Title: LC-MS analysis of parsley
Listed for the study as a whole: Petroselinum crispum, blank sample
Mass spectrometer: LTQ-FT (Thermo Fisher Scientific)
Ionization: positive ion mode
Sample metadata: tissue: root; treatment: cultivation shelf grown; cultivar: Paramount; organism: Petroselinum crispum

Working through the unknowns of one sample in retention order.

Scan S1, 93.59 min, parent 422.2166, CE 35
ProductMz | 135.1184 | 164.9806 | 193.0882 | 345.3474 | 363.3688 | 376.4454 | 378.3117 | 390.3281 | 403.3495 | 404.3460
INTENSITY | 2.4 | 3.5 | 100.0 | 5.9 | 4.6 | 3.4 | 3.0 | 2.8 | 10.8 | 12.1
ion | - | - | C14H11N+• | - | - | - | - | - | - | -
ID: Ion formula probably C22H32NO7+.

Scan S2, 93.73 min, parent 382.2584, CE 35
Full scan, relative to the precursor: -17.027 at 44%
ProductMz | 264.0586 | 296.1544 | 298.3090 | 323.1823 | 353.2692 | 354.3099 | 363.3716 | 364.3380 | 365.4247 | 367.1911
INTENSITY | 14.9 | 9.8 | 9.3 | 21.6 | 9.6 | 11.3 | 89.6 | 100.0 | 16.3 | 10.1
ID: Ion formula probably C21H36NO5+. Some main peaks are unassigned, so the spectrum may be mixed.

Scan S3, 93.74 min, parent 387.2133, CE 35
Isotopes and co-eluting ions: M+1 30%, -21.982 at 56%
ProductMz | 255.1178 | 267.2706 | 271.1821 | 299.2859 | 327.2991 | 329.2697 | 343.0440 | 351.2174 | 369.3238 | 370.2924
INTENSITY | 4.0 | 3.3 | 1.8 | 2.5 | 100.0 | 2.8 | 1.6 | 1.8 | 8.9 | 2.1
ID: Ion formula probably C21H32NaO5+. This scan alone may not settle the call. Some main peaks are unassigned, so the spectrum may be mixed.

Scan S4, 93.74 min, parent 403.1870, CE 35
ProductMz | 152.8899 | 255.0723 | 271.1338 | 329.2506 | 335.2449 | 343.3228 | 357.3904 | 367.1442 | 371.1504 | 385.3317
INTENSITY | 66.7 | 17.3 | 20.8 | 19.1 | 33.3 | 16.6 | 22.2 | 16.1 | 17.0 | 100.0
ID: Ion formula probably C21H32KO5+. Another ion of the same compound would help confirm this. Some main peaks are unassigned, so the spectrum may be mixed.

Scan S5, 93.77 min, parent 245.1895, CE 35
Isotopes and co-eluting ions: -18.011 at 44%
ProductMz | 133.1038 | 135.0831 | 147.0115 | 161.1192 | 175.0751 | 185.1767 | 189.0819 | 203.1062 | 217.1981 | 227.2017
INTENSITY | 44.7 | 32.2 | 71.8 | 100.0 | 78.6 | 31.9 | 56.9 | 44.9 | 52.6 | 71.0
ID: Unknown.

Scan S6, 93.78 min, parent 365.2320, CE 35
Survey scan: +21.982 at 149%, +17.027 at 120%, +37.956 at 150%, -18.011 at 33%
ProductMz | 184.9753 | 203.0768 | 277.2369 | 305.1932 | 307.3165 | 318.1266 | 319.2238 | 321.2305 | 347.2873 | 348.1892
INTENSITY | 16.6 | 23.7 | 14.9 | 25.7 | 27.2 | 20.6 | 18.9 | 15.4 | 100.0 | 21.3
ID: Ion formula probably C21H33O5+. Another ion of the same compound would help confirm this. Some main peaks are unassigned, so the spectrum may be mixed.

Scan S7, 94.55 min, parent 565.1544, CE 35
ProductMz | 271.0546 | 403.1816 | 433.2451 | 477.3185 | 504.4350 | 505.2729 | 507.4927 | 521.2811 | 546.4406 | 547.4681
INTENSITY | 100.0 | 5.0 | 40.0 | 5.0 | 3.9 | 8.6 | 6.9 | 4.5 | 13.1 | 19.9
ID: Ion formula probably C26H29O14+. The spectrum may be mixed.
Ranked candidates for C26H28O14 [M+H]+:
- Apiin, O=c1cc(-c2ccc(O)cc2)oc2cc(OC3OC(CO)C(O)C(O)C3OC3OCC(O)(CO)C3O)cc(O)c12 (0.24)
- not listed (0.76)

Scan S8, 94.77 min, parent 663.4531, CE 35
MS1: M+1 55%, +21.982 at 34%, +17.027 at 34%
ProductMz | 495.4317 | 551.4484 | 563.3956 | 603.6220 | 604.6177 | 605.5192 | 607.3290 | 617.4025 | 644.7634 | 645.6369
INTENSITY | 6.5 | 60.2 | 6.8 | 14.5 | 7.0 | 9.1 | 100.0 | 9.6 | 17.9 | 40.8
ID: Ion formula probably C42H64O4P+. This scan alone may not settle the call. Some main peaks are unassigned, so the spectrum may be mixed.

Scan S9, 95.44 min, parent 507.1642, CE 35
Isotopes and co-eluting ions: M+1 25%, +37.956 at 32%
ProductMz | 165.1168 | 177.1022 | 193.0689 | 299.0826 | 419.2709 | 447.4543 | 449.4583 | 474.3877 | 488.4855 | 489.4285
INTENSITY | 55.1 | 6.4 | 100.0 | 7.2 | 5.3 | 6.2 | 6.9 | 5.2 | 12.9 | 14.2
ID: Ranked ion formulas (unconfirmed): C27H25F2N4O2S+ (score 0.13, explains 45%).

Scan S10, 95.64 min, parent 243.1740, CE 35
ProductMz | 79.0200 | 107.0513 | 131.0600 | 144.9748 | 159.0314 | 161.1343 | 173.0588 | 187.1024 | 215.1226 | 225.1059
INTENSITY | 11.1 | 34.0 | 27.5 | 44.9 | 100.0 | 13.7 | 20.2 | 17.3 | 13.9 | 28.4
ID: Not annotated.

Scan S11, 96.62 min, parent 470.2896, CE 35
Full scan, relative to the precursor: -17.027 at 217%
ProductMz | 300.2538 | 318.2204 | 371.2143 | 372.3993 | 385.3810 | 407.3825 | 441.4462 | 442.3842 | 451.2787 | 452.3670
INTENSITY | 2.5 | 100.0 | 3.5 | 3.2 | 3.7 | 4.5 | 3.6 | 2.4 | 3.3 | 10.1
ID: Ranked ion formulas (unconfirmed): C28H40NO5+ (score 0.09, explains 29%).

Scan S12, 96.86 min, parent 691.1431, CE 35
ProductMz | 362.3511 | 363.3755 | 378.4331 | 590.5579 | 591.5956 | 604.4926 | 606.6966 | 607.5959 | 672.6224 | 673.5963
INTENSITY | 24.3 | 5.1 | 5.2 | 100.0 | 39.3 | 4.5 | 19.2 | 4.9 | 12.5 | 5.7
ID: Reads as inorganic or metal-containing ion.

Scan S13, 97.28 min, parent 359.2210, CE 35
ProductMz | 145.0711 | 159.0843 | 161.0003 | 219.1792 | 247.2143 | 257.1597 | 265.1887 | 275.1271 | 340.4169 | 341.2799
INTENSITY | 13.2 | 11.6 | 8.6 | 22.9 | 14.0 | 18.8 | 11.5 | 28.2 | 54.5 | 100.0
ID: Ion formula probably C22H31O4+. Some main peaks are unassigned, so the spectrum may be mixed.

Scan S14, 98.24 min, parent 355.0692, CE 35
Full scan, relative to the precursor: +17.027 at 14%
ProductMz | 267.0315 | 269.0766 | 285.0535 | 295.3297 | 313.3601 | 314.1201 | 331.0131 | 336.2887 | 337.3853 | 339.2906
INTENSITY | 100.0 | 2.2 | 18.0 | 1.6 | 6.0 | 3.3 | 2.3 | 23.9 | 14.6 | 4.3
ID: Reads as siloxane background ion. This scan alone may not settle the call.

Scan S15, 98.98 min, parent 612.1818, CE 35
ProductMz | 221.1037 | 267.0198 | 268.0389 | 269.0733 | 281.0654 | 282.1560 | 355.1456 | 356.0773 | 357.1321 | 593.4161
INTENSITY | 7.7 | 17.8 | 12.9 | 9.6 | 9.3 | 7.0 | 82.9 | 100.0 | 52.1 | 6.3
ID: Ranked ion formulas (unconfirmed): C29H30N3O12+ (score 0.16, explains 83%). The spectrum may be mixed.

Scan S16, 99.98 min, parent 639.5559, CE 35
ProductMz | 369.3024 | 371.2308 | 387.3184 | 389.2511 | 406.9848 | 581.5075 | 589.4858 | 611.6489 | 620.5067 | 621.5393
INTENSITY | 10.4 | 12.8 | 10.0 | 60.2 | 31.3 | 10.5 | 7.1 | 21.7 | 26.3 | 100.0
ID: Ion formula probably C39H75O6+. Some main peaks are unassigned, so the spectrum may be mixed.

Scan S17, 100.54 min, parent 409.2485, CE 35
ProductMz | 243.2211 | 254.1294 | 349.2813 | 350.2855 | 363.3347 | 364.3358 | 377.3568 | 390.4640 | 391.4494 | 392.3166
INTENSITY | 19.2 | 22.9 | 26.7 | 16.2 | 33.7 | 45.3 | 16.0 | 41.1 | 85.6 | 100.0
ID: Ion formula probably C25H33N2O3+. Some main peaks are unassigned, so the spectrum may be mixed.

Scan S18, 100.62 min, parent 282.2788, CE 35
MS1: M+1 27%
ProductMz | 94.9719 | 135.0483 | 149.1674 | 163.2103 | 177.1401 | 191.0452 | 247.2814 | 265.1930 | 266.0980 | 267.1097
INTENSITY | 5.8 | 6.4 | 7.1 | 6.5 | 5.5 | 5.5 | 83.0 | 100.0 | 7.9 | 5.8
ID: Ion formula probably C18H36NO+. Some main peaks are unassigned, so the spectrum may be mixed.

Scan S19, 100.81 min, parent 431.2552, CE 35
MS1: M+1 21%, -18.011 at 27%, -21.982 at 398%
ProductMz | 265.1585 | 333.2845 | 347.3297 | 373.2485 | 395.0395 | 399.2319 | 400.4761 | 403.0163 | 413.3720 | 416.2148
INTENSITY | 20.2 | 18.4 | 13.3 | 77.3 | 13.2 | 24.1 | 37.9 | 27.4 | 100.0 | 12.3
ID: Ion formula probably C27H36NaO3+. Another ion of the same compound would help confirm this. Some main peaks are unassigned, so the spectrum may be mixed.

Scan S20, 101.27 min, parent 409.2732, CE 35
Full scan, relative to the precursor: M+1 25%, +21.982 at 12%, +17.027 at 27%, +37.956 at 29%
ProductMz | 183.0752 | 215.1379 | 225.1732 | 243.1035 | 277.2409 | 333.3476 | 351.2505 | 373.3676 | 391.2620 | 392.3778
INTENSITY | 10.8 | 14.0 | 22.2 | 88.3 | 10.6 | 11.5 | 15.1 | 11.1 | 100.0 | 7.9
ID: Ion formula probably C27H37O3+.

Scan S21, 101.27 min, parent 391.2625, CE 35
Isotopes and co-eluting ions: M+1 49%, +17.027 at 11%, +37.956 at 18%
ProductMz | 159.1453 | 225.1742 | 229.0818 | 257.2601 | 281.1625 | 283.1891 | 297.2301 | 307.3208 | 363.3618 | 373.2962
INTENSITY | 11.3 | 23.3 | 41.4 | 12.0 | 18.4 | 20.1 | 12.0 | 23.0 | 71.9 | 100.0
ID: Ion formula probably C27H35O2+. Another ion of the same compound would help confirm this. Some main peaks are unassigned, so the spectrum may be mixed.

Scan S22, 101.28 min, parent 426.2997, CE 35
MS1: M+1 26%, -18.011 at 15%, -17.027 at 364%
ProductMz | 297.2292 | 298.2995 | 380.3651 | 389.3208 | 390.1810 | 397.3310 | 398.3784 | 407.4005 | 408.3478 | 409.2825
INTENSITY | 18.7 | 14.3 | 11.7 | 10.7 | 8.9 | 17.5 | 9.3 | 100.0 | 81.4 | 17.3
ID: Ion formula probably C27H40NO3+. Some main peaks are unassigned, so the spectrum may be mixed.

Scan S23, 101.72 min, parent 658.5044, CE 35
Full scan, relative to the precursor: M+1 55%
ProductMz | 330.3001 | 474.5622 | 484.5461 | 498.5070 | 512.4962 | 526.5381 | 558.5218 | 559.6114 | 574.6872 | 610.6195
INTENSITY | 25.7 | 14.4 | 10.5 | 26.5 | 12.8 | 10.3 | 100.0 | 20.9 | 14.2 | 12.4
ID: Reads as inorganic or metal-containing ion.

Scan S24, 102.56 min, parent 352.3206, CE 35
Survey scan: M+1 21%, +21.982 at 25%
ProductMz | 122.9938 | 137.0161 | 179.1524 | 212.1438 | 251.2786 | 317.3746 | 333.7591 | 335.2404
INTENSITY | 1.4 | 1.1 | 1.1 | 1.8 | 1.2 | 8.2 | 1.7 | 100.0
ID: Ion formula probably C22H42NO2+. Some main peaks are unassigned, so the spectrum may be mixed.

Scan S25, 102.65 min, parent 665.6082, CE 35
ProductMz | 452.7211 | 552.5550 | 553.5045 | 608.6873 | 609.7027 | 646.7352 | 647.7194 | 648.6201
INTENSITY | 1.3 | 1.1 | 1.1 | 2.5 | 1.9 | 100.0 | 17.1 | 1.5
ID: Reads as inorganic or metal-containing ion.

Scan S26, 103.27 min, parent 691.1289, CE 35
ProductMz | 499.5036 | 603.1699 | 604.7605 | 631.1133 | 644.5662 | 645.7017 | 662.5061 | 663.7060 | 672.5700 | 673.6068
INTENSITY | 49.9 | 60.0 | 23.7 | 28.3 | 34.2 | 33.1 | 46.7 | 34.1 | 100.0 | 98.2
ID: Reads as inorganic or metal-containing ion. The spectrum may be mixed.

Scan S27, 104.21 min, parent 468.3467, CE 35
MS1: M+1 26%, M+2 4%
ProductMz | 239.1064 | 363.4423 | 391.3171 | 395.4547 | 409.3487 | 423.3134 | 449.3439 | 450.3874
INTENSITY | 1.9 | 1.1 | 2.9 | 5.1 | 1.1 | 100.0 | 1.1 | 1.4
ion | - | - | - | - | - | C28H41NO2+• | - | -
ID: Ion formula probably C30H46NO3+. This scan alone may not settle the call.

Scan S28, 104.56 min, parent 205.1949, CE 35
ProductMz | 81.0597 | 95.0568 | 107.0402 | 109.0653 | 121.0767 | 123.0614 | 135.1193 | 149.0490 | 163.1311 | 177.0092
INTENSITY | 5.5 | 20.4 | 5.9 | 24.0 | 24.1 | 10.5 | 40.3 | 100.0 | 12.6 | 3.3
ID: Unknown.

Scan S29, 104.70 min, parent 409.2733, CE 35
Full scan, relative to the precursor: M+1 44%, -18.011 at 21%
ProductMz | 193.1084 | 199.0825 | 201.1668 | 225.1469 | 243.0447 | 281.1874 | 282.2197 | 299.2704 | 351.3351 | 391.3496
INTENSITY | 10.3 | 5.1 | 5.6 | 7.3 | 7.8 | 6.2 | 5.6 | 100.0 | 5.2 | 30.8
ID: Ion formula probably C27H37O3+.

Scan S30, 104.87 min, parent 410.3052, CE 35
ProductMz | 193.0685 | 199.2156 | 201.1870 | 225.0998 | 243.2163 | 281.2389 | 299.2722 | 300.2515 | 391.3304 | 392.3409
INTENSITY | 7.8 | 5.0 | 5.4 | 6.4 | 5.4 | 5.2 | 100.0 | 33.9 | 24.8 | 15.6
ion | - | - | - | - | - | - | C22H35+ | - | - | -
ID: Ion formula probably C27H40NO2+.

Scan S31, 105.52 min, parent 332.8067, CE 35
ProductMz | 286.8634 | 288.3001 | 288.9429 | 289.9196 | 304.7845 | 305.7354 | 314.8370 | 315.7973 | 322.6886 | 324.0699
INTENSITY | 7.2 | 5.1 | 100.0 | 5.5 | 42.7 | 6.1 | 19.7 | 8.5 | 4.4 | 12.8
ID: Reads as inorganic or metal-containing ion.

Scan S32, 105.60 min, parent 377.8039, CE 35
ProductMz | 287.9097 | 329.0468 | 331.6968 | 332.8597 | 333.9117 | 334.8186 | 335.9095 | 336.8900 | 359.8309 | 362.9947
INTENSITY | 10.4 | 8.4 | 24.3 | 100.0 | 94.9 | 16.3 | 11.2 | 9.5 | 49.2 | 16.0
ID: Reads as inorganic or metal-containing ion.

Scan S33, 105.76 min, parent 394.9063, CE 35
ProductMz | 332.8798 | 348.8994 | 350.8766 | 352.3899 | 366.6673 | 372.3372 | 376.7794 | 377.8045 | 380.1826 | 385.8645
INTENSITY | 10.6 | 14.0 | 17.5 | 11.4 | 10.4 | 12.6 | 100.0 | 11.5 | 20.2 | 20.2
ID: Reads as inorganic or metal-containing ion. The spectrum may be mixed.

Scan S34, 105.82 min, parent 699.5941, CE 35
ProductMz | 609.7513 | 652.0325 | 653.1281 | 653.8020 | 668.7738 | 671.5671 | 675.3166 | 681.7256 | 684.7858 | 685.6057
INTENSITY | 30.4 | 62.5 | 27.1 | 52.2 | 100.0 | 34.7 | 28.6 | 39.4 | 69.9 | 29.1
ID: Reads as inorganic or metal-containing ion.

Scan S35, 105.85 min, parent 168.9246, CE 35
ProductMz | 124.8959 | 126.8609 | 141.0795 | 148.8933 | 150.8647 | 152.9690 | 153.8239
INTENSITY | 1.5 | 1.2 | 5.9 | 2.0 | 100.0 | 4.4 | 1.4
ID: Reads as inorganic or metal-containing ion.
